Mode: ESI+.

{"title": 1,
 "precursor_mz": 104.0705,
 "ms2": [[56.049, 100, "C3H6N+ (CH4O2 lost)"], [58.065, 29, "C3H8N+ (CH2O2 lost)"], [61.011, 78], [87.044, 28, "C4H7O2+ (NH3 lost)"]]}
Annotation: Ion C4H10NO2+, likely [M+H]+ of C4H9NO2; structure open. Observed at 632 s. Collision energy 50.
Chance of each structure for C4H9NO2 [M+H]+: (3-aminooxetan-3-yl)methanol, NC1(CO)COC1 (0.11); something else (0.89)

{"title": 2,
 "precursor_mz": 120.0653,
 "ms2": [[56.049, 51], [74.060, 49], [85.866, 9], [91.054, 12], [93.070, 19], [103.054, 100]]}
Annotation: The ion is C4H10NO3+. Observed at 634 s. Collision energy 50.

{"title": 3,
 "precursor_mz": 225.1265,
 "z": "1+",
 "ms2": [[58.065, 100, "C3H8N+ (C5H13NO3S lost)"], [68.025, 22], [84.044, 74, "C4H6NO+ (C4H15NO2S lost)"], [86.096, 65, "C5H12N+ (C3H9NO3S lost)"], [107.078, 25], [153.954, 23], [168.070, 42, "C5H14NO3S+ (C3H7N lost)"], [175.190, 22]]}
Annotation: Best ion formula, uncertain: C8H21N2O3S+. The spectrum may be mixed. Observed at 634 s. Collision energy 50.
Chance of each structure for C8H21N2O3S [M]+: 3-aminopropyl-dimethyl-(3-sulfopropyl)azanium, C[N+](C)(CCCN)CCCS(=O)(=O)O (0.24); something else (0.76)

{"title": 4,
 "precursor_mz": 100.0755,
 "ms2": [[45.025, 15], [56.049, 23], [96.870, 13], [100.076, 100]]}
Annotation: Best ion formula, uncertain: C5H10NO+. Observed at 633 s. Collision energy 50.

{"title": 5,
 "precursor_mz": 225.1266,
 "ms2": [[58.065, 100, "C3H8N+ (C5H13NO3S lost)"], [84.044, 63, "C4H6NO+ (C4H15NO2S lost)"], [86.097, 32, "C5H12N+ (C3H9NO3S lost)"], [98.116, 23], [168.069, 60, "C5H14NO3S+ (C3H7N lost)"], [225.128, 31, "C8H21N2O3S+ precursor"]]}
Annotation: Best ion formula, uncertain: C8H21N2O3S+. The spectrum may be mixed. Observed at 638 s. Collision energy 50.
Chance of each structure for C8H21N2O3S [M]+: 3-aminopropyl-dimethyl-(3-sulfopropyl)azanium, C[N+](C)(CCCN)CCCS(=O)(=O)O (0.24); something else (0.76)

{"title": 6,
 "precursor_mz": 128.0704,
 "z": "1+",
 "ms2": [[55.054, 41, "C4H7+ (C2H3NO2 lost)"], [70.065, 65, "C4H8N+ (C2H2O2 lost)"], [71.910, 23], [82.065, 100, "C5H8N+ (CH2O2 lost)"], [100.076, 84, "C5H10NO+ (CO lost)"], [128.071, 74, "C6H10NO2+ precursor"]]}
Annotation: Ion C6H10NO2+, likely [M+H]+ of C6H9NO2; structure open. Observed at 637 s. Collision energy 50.

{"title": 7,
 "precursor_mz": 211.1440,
 "ms2": [[72.081, 68, "C4H10N+ (C7H9NO2 lost)"], [84.045, 56, "C4H6NO+ (C7H13NO lost)"], [98.060, 100, "C5H8NO+ (C6H11NO lost)"], [120.048, 53], [162.869, 53]]}
Annotation: Ion C11H19N2O2+, likely [M+H]+ of C11H18N2O2; structure open. The spectrum may be mixed. Observed at 638 s. Collision energy 50.

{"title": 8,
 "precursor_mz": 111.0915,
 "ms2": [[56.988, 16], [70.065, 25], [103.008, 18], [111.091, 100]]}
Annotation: The ion is C6H11N2+. Observed at 637 s. Collision energy 50.

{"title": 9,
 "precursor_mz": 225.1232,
 "ms2": [[58.065, 100, "C3H8N+ (C8H9NO3 lost)"], [84.044, 58, "C4H6NO+ (C7H11NO2 lost)"], [86.096, 45, "C5H12N+ (C6H5NO3 lost)"], [113.000, 21], [168.070, 44]]}
Annotation: The ion is C11H17N2O3+. This scan alone may not settle the call. The spectrum may be mixed. Observed at 637 s. Collision energy 50.

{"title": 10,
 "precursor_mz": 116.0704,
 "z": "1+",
 "ms2": [[70.065, 100, "C4H8N+ (CH2O2 lost)"], [116.071, 19, "C5H10NO2+ precursor"]]}
Annotation: Best ion formula, uncertain: C5H10NO2+. May be an in-source fragment. Observed at 632 s. Collision energy 50.

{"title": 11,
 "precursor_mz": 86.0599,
 "ms2": [[41.038, 28, "C3H5+ (CH3NO lost)"], [43.054, 20, "C3H7+ (HNCO lost)"], [44.049, 100, "C2H6N+ (C2H2O lost)"], [58.065, 30, "C3H8N+ (CO lost)"], [69.070, 53], [86.060, 39, "C4H8NO+ precursor"]]}
Annotation: Ion C4H8NO+, likely [M+H]+ of C4H7NO; structure open. The spectrum may be mixed. Observed at 638 s. Collision energy 50.
Chance of each structure for C4H7NO [M+H]+: pyrrolidin-3-one, O=C1CCNC1 (0.10); 2-methylazetidin-3-one, CC1NCC1=O (0.03); something else (0.87)

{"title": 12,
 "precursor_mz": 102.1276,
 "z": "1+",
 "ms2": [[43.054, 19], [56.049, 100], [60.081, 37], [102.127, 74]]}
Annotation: Ion C6H16N+, likely [M+H]+ of C6H15N; structure open. Observed at 633 s. Collision energy 50.

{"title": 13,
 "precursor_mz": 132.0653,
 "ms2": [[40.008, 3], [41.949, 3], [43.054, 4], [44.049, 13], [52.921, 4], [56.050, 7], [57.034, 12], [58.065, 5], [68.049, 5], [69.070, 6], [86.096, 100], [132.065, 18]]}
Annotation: The ion is C5H10NO3+. Much of the strong signal is not assigned to this ion. The spectrum may be mixed. Observed at 636 s. Collision energy 50.

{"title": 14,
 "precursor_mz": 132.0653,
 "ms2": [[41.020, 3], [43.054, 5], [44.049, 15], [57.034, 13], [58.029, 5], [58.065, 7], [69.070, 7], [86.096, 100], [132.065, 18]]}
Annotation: The ion is C5H10NO3+. Much of the strong signal is not assigned to this ion. The spectrum may be mixed. Observed at 632 s. Collision energy 50.

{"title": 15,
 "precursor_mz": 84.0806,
 "ms2": [[45.957, 7], [56.049, 35, "C3H6N+ (C2H4 lost)"], [84.081, 100, "C5H10N+ precursor"]]}
Annotation: Ion C5H10N+, likely [M+H]+ of C5H9N; structure open. This scan alone may not settle the call. Observed at 632 s. Collision energy 50.
Chance of each structure for C5H9N [M+H]+: Pentanenitrile, CCCCC#N (0.13); something else (0.87)

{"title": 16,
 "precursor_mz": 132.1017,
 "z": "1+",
 "ms2": [[44.049, 9, "C2H6N+ (C4H8O2 lost)"], [56.049, 3], [57.033, 11, "C3H5O+ (C3H9NO lost)"], [69.070, 5, "C5H9+ (CH5NO2 lost)"], [74.086, 3], [86.060, 5, "C4H8NO+ (C2H6O lost)"], [86.096, 100, "C5H12N+ (CH2O2 lost)"], [132.102, 4, "C6H14NO2+ precursor"]]}
Annotation: Likely Leucine, CC(C)CC(N)C(=O)O or a close isomer (C6H13NO2, [M+H]+). Class: Carboxylic acids and derivatives. Observed at 635 s. Collision energy 50.
Chance of each structure for C6H13NO2 [M+H]+: Leucine, CC(C)CC(N)C(=O)O (0.84); something else (0.16)

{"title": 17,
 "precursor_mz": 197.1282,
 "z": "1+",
 "ms2": [[70.065, 92, "C4H8N+ (C6H9NO2 lost)"], [86.060, 100, "C4H8NO+ (C6H9NO lost)"], [92.975, 90], [182.167, 81]]}
Annotation: Ion C10H17N2O2+, likely [M+H]+ of C10H16N2O2; structure open. Observed at 636 s. Collision energy 50.

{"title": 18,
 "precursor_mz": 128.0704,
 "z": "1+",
 "ms2": [[48.931, 22], [55.054, 50, "C4H7+ (C2H3NO2 lost)"], [70.065, 44, "C4H8N+ (C2H2O2 lost)"], [82.065, 100, "C5H8N+ (CH2O2 lost)"], [100.076, 63, "C5H10NO+ (CO lost)"], [128.070, 65, "C6H10NO2+ precursor"]]}
Annotation: Ion C6H10NO2+, likely [M+H]+ of C6H9NO2; structure open. Observed at 633 s. Collision energy 50.

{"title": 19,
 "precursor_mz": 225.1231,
 "ms2": [[58.065, 100, "C3H8N+ (C8H9NO3 lost)"], [84.044, 95, "C4H6NO+ (C7H11NO2 lost)"], [86.060, 26, "C4H8NO+ (C7H9NO2 lost)"], [86.096, 40, "C5H12N+ (C6H5NO3 lost)"], [168.070, 61], [183.775, 22]]}
Annotation: The ion is C11H17N2O3+. This scan alone may not settle the call. The spectrum may be mixed. Observed at 633 s. Collision energy 50.

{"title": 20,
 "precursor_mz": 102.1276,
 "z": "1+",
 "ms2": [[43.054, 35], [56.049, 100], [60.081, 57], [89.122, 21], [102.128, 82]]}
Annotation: The ion is C6H16N+. Observed at 638 s. Collision energy 50.

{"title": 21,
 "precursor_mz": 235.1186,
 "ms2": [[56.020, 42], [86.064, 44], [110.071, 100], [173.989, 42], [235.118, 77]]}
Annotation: The ion is C11H15N4O2+. This scan alone may not settle the call. Observed at 633 s. Collision energy 50.

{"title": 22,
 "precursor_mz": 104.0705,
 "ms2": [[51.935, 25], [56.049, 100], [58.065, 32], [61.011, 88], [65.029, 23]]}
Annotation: The ion is C4H10NO2+. This scan alone may not settle the call. Observed at 636 s. Collision energy 50.

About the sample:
MS platform: Thermo Orbitrap Exploris 240
This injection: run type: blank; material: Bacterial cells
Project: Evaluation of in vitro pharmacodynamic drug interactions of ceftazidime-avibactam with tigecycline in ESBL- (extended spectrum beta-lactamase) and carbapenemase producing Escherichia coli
